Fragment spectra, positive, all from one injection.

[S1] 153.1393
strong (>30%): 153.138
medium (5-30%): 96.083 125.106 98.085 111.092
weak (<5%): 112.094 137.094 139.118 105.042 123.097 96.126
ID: Ion formula C9H17N2+; adduct and structure open. This scan alone may not settle the call. Eluted at 6.9 min.

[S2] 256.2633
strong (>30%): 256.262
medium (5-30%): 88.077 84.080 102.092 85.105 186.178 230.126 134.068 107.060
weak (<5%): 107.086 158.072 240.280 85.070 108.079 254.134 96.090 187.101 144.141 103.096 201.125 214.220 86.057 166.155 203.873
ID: Likely formula C16H33NO ([M+H]+, ion C16H34NO+). Eluted at 6.9 min.

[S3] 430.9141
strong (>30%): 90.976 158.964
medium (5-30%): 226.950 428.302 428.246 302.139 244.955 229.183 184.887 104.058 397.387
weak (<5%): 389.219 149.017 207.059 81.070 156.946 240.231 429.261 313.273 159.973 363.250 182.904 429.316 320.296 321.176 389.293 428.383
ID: Likely salt cluster ion: C6H6O12Na7+. Estimated probability 0.84. Eluted at 7.0 min.

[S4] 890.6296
strong (>30%): 822.638 823.649
medium (5-30%): 824.645 825.644 226.950 310.921
weak (<5%): 844.628 849.466 766.551 [C47H77NO5P+ loss of C2H13NaO4] 826.650 818.962 257.956 352.894 329.205 591.547 616.499 216.920 245.037 765.589 165.161 825.823 158.931 203.052 362.926 640.615 697.465 827.675 264.927 308.201 386.857 778.607 104.991 310.202 460.945 380.852 440.363
ID: Tentative composition C49H90NNaO9P+. Another ion of the same compound would help confirm this. Estimated probability 0.50. Eluted at 7.0 min.

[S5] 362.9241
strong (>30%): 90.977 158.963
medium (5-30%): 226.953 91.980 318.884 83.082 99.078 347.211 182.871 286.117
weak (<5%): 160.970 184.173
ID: Reads as inorganic or metal-containing ion. Estimated probability 0.80. Eluted at 7.0 min.

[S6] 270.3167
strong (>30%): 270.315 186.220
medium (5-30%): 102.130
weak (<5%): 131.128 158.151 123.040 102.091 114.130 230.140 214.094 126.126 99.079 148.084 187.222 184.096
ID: Ion formula C18H40N+; adduct and structure open. This scan alone may not settle the call. Eluted at 7.0 min.

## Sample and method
Source given for the study: multiple bacteria species
MS platform: maXis
Study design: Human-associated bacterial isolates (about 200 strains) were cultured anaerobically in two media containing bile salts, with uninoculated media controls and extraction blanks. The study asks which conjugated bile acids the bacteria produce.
Sample metadata: time: 72 h anaerobic incubation; material: bacterial culture; method: polar C18 reverse phase, positive ESI, maXis Q-ToF; extract: methanol; medium: fecal culture medium with bile salts; strain: Veillonella sp. 3_1_44
Study: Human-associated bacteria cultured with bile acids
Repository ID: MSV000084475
